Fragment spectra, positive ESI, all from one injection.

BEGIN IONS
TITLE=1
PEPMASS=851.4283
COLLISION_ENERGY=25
72.0794 30
86.0951 34
219.1328 32 C8H16N6Na+
226.1540 23
254.1488 36
283.1392 24
311.1340 65
367.2332 22
382.1712 32
472.2756 55
615.7931 35
616.2940 16
842.4224 12
851.4276 999 C40H60N8NaO11+ precursor
END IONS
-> Best ion formula, uncertain: C40H60N8NaO11+.

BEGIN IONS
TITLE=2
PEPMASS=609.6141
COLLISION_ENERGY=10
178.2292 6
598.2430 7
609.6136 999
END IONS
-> Likely inorganic or metal-containing ion. A better scan would help confirm this.

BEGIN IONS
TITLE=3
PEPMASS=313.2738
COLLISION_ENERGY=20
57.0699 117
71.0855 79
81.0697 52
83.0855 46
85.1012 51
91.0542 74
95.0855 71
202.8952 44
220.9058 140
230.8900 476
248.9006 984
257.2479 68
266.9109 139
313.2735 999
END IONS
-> Best ion formula, uncertain: C19H37O3+. A better scan would help confirm this.

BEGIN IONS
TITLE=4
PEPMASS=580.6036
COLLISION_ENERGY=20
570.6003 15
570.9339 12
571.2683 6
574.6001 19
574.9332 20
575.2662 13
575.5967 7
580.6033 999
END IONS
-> Likely inorganic or metal-containing ion.

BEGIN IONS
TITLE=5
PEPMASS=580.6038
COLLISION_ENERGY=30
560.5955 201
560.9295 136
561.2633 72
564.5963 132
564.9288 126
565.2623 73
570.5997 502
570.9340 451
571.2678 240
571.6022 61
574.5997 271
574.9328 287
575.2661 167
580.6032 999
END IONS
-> Likely inorganic or metal-containing ion.

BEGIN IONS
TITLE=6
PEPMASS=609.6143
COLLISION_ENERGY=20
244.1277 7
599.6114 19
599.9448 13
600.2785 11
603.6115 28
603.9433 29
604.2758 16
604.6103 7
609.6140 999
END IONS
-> Likely inorganic or metal-containing ion.

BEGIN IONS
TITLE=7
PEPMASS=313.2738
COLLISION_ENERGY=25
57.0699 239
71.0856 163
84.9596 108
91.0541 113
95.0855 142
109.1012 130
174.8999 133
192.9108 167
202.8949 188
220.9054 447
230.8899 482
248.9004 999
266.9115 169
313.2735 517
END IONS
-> Best ion formula, uncertain: C19H37O3+. Much of the strong signal is not assigned to this ion.

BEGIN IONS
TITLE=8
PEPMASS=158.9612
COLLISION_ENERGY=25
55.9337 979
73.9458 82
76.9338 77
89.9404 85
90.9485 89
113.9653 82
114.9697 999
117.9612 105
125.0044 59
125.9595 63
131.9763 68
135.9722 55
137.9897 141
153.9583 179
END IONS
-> Likely inorganic or metal-containing ion.

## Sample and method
Source given for the study: Homo sapiens
Project: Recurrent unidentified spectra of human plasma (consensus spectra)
